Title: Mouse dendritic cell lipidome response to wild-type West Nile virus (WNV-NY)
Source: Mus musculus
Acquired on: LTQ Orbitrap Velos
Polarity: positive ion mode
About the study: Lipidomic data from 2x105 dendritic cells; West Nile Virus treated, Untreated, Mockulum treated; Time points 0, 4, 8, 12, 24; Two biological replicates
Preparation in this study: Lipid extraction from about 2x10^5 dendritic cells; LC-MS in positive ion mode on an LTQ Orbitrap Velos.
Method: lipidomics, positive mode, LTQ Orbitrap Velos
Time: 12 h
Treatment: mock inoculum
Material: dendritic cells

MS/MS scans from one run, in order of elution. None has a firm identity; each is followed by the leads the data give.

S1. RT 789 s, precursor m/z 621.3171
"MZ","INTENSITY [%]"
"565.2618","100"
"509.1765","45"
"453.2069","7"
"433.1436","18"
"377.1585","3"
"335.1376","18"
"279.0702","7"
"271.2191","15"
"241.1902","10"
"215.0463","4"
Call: The ion is C33H51O7P2+. This scan alone may not settle the call.

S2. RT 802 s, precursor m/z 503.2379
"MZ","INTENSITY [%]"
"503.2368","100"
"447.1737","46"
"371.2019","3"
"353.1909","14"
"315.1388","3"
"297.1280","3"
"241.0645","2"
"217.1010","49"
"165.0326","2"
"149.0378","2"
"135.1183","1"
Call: Tentative formulas, best first: C24H41O7P2+, score 0.53. If right, neutral C24H40O7P2, [M+H]+. Assuming C24H41O7P2+: main product ions: 447.1737 C20H33O7P2+, 353.1909 C19H30O4P+, 297.1280 C15H22O4P+, 217.1010 C10H18O3P+, 165.0326 C5H10O4P+. Neutral losses: C4H8 to 447.1737.

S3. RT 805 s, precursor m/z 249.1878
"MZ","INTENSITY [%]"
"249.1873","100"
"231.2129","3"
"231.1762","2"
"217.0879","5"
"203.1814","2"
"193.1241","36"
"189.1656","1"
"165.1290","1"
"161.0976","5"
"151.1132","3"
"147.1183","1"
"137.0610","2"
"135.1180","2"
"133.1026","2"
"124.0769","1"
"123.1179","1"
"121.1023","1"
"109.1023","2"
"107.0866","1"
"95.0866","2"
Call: Likely formula C16H24O2 ([M+H]+, ion C16H25O2+).
Peaks: 249.1873 = C16H25O2+ precursor; 231.1762 = C16H23O+ (H2O lost); 203.1814 = C15H23+ (CH2O2 lost); 193.1241 = C12H17O2+ (C4H8 lost); 161.0976 = C11H13O+ (C5H12O lost); 151.1132 = C10H15O+ (C6H10O lost); 137.0610 = C8H9O2+ (C8H16 lost); 135.1180 = C10H15+ (C6H10O2 lost); 133.1026 = C10H13+ (C6H12O2 lost); 109.1023 = C8H13+ (C8H12O2 lost); 107.0866 = C8H11+ (C8H14O2 lost); 95.0866 = C7H11+ (C9H14O2 lost)

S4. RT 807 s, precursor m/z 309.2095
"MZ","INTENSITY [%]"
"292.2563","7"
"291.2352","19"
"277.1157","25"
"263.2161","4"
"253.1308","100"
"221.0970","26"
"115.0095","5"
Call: The ion is C18H29O4+. This scan alone may not settle the call. Some main peaks are unassigned, so the spectrum may be mixed.

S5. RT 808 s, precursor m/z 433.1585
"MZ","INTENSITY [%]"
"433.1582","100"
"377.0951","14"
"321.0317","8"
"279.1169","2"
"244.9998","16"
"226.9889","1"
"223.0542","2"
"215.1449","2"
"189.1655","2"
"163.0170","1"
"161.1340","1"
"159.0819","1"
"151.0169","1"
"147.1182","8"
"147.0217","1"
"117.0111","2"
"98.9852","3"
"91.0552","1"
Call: Tentative formulas, best first: C19H31O7P2+, score 0.32. Neutral losses: C4H8 to 377.0951. Low-mass fragments fit 161.1340 C12H17+, 147.1182 C11H15+.

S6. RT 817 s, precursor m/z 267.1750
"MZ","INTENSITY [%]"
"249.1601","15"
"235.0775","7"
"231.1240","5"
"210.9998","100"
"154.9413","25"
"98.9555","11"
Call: Best ion formula, uncertain: C12H28O4P+. This scan alone may not settle the call. Some main peaks are unassigned, so the spectrum may be mixed.

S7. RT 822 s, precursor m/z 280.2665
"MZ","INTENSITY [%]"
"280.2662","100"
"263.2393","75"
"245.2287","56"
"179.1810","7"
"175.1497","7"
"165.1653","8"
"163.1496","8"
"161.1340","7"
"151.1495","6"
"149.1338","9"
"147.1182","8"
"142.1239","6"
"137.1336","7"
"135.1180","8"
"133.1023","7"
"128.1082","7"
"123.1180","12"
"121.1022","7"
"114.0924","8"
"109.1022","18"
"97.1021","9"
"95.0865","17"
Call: Tentatively the lipid FA 18:2 amide (C18H33NO, [M+H]+).
Peaks: 280.2662 = C18H34NO+ precursor; 263.2393 = C18H31O+ (NH3 lost); 245.2287 = C18H29+ (H2O + NH3 lost); 179.1810 = C13H23+ (C5H11NO lost); 165.1653 = C12H21+ (C6H13NO lost); 163.1496 = C12H19+ (C6H15NO lost); 151.1495 = C11H19+ (C7H15NO lost); 149.1338 = C11H17+ (C7H17NO lost); 147.1182 = C11H15+ (C7H19NO lost); 142.1239 = C8H16NO+ (C10H18 lost); 137.1336 = C10H17+ (C8H17NO lost); 135.1180 = C10H15+ (C8H19NO lost); 133.1023 = C10H13+ (C8H21NO lost); 128.1082 = C7H14NO+ (C11H20 lost); 123.1180 = C9H15+ (C9H19NO lost); 121.1022 = C9H13+ (C9H21NO lost); 114.0924 = C6H12NO+ (C12H22 lost); 109.1022 = C8H13+ (C10H21NO lost); 97.1021 = C7H13+ (C11H21NO lost); 95.0865 = C7H11+ (C11H23NO lost)

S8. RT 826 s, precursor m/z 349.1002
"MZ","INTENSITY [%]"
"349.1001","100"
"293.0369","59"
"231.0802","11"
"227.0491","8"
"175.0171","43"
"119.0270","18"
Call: Tentative formulas, best first: C14H23O6P2+, score 0.19. Neutral losses: C4H8 to 293.0369.

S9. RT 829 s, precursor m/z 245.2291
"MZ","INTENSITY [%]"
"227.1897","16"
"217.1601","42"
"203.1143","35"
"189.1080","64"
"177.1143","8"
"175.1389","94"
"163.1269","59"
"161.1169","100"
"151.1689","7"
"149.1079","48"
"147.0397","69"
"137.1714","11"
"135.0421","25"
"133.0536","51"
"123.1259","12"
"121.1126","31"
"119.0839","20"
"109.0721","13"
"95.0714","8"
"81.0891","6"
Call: Best ion formula, uncertain: C18H29+. This scan alone may not settle the call. Some main peaks are unassigned, so the spectrum may be mixed.

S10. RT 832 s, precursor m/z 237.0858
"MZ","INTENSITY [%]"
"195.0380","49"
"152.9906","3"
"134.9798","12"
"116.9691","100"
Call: Reads as calcium adduct ion (CaC8H21O3S+).

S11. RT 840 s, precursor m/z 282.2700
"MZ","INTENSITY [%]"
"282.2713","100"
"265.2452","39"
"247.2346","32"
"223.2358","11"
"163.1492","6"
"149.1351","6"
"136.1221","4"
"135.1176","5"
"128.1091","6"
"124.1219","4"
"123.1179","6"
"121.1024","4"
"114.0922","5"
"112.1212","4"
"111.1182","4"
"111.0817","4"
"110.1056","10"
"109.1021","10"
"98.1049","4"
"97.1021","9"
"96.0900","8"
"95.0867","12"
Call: No annotation.

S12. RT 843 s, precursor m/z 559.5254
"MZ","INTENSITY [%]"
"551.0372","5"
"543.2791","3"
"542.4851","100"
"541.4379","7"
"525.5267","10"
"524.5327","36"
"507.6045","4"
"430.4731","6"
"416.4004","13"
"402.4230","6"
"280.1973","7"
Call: Best ion formula, uncertain: C36H67N2O2+. This scan alone may not settle the call.

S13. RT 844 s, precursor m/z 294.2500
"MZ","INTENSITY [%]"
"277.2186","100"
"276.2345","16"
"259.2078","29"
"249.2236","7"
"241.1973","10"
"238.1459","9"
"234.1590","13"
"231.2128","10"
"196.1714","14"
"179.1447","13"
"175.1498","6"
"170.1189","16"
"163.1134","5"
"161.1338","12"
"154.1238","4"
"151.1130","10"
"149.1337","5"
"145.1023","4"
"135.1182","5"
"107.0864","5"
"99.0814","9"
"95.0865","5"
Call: No confident match or formula.

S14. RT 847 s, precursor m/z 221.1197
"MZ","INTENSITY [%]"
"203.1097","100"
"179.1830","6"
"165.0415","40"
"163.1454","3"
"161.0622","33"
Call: Best ion formula, uncertain: C13H17O3+. Possibly formed in the source.

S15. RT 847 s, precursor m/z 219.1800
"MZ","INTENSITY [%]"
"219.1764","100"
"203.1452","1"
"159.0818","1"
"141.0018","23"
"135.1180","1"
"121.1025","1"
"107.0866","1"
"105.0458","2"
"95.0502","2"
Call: Unassigned.

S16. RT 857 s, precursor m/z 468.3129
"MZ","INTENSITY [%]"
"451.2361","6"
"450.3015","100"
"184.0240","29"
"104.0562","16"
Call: The ion is C22H47NO7P+. Likely class: Glycerophospholipids. This scan alone may not settle the call.
Peaks: 450.3015 = C22H45NO6P+ (H2O lost)

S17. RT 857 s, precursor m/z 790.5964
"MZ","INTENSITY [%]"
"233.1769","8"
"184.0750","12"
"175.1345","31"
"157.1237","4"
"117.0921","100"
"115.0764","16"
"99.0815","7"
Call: Tentatively CC(O)COC(C)COC(C)COC(C)COC(C)COC(C)COC(C)COC(C)COC(C)COC(C)COC(C)COC(C)COC(C)CO (C39H80O14, [M+NH4]+). Likely class: Organooxygen compounds.
Peaks: 233.1769 = C12H25O4+; 184.0750 = C9H12O4+•; 175.1345 = C9H19O3+; 117.0921 = C6H13O2+; 115.0764 = C6H11O2+; 99.0815 = C6H11O+
Ranked candidates for C39H80O14 [M+NH4]+: 0.60 CC(O)COC(C)COC(C)COC(C)COC(C)COC(C)COC(C)COC(C)COC(C)COC(C)COC(C)COC(C)COC(C)CO; 0.40 other

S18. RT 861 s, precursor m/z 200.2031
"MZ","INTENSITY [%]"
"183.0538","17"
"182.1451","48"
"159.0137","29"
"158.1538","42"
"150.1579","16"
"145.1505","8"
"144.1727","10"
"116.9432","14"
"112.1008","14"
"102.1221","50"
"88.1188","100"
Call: Best ion formula, uncertain: C12H26NO+. This scan alone may not settle the call. Some main peaks are unassigned, so the spectrum may be mixed.

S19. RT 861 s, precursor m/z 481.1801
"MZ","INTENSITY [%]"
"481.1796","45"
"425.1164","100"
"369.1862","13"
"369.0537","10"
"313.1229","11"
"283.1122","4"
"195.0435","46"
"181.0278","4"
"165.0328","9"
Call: Tentative formulas, best first: C20H35O9P2+, score 0.37; C25H31NaO6P+, score 0.12. Neutral losses: C4H8 to 425.1164.

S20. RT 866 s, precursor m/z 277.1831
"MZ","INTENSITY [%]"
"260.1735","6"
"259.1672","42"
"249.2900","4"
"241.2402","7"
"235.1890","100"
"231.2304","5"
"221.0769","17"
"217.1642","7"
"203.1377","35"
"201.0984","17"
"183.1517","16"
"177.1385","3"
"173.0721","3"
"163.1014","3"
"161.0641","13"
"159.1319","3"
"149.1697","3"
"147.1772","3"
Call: Best ion formula, uncertain: C17H25O3+. This scan alone may not settle the call. Some main peaks are unassigned, so the spectrum may be mixed.

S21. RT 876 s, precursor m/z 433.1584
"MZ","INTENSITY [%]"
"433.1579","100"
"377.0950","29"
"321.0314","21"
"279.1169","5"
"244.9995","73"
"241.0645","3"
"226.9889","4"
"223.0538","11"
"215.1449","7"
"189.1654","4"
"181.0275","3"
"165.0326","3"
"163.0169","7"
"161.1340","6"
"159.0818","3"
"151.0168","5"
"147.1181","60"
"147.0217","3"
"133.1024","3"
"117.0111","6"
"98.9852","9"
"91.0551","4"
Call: Tentative formulas, best first: C19H31O7P2+, score 0.22. Neutral losses: C4H8 to 377.0950. Low-mass fragments fit 161.1340 C12H17+, 147.1181 C11H15+, 91.0551 C7H7+.

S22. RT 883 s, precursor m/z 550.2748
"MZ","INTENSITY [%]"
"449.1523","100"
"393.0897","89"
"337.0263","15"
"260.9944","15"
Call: Tentative formulas, best first: C25H46NO8P2+, score 0.26.
